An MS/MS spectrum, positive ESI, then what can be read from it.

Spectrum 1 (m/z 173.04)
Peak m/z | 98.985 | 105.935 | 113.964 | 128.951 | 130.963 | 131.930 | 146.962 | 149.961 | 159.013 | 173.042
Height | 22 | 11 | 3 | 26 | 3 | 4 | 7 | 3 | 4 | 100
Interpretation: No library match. No confident formula. Retention time: 17 s.

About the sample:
Species: Streptomyces albus
Instrument: Q Exactive
Preparation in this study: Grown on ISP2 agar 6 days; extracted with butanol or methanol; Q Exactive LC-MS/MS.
This injection: strain: J1074; time: 6 days; medium: ISP2 agar
Title: Streptomyces albus J1074
